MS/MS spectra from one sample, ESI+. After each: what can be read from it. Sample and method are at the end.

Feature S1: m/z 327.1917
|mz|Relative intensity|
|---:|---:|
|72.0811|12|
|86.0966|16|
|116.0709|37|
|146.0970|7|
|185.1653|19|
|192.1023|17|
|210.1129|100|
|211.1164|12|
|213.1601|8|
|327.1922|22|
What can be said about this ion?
Tentative composition C16H27N2O5+. Eluted at 2.2 min.
Peaks:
- 72.0811 C4H10N+
- 86.0966 C5H12N+
- 116.0709 C5H10NO2+
- 146.0970 C10H12N+
- 185.1653 C10H21N2O+
- 192.1023 C11H14NO2+
- 210.1129 C11H16NO3+
- 213.1601 C11H21N2O2+
- 327.1922 precursor

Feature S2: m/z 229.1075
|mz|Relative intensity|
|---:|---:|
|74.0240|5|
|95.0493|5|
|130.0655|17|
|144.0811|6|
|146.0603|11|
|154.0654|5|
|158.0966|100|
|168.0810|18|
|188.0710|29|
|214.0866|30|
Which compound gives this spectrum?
Tentative composition C11H17O5+. This ion alone may not settle the call. Some main peaks are unassigned, so the spectrum may be mixed. Eluted at 2.2 min.

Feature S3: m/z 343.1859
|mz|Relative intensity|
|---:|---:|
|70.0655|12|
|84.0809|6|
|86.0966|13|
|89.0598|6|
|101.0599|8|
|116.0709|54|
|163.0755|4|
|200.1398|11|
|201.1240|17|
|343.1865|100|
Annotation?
Tentative composition C16H27N2O6+. This scan alone may not settle the call. Eluted at 2.1 min.
Peaks:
- 70.0655 C4H8N+
- 84.0809 C5H10N+
- 86.0966 C5H12N+
- 89.0598 C4H9O2+
- 101.0599 C5H9O2+
- 116.0709 C5H10NO2+
- 163.0755 C10H11O2+
- 201.1240 C9H17N2O3+
- 343.1865 precursor

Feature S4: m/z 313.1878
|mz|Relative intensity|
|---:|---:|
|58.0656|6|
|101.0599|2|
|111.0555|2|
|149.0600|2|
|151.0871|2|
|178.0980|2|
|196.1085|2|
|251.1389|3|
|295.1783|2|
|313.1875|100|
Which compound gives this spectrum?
Tentative composition C14H25N4O4+. Eluted at 2.3 min.
Peaks:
- 58.0656 C3H8N+
- 101.0599 C5H9O2+
- 111.0555 C5H7N2O+
- 149.0600 C9H9O2+
- 151.0871 C8H11N2O+
- 178.0980 C9H12N3O+
- 196.1085 C9H14N3O2+
- 251.1389 C13H19N2O3+
- 313.1875 precursor

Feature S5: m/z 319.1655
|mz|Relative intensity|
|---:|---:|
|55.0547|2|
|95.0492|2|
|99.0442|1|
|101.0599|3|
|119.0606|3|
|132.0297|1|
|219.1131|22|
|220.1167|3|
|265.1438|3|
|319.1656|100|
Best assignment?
Tentative composition C17H23N2O4+. This spectrum alone may not be enough to confirm it. Eluted at 2.3 min.
Peaks:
- 55.0547 C4H7+
- 95.0492 C6H7O+
- 99.0442 C5H7O2+
- 101.0599 C5H9O2+
- 119.0606 C7H7N2+
- 132.0297 C4H6NO4+
- 219.1131 C12H15N2O2+
- 265.1438 C15H21O4+
- 319.1656 precursor

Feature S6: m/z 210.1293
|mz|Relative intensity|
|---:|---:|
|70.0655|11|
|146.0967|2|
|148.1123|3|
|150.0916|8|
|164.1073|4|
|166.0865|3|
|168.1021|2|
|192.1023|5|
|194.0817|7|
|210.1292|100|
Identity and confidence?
C12H17FNO+; most likely C12H16FNO as [M+H]+. No structure assigned. This scan alone may not settle the call. Eluted at 2.2 min.
Peaks:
- 70.0655 C4H8N+
- 146.0967 C10H12N+
- 148.1123 C10H14N+
- 150.0916 C9H12NO+
- 164.1073 C10H14NO+
- 210.1292 precursor
Possible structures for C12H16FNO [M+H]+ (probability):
- [(3S,4R)-4-(4-fluorophenyl)piperidin-3-yl]methanol, OCC1CNCCC1c1ccc(F)cc1, p=0.15
- not listed, p=0.85

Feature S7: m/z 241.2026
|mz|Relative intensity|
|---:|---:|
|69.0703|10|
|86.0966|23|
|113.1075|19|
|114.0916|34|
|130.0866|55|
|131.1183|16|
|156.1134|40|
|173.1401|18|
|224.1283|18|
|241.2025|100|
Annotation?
C12H25N4O+; most likely C12H24N4O as [M+H]+. No structure assigned. Eluted at 2.3 min.
Peaks:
- 69.0703 C5H9+
- 86.0966 C5H12N+
- 113.1075 C6H13N2+
- 114.0916 C6H12NO+
- 131.1183 C6H15N2O+
- 156.1134 C7H14N3O+
- 173.1401 C7H17N4O+
- 241.2025 precursor
Possible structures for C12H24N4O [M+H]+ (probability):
- CC(=O)NCCCCNC(N)=NCC=C(C)C, p=0.53
- CC(=O)NCCCCN(CC=C(C)C)C(=N)N, p=0.13
- CC(=O)NCCCCN(C=NN)CC=C(C)C, p=0.03
- not listed, p=0.31

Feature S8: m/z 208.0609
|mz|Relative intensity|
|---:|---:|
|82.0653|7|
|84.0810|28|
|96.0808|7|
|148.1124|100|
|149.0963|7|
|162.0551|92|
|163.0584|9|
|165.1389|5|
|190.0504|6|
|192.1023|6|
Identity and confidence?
The ion is C10H10NO4+. This scan alone may not settle the call. Eluted at 2.2 min.

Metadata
Sample origin: Homo sapiens
Mass spectrometer: Q Exactive
Study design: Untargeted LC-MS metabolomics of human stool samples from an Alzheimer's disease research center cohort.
Material: stool
Study: U19 Stanford ADRC Samples
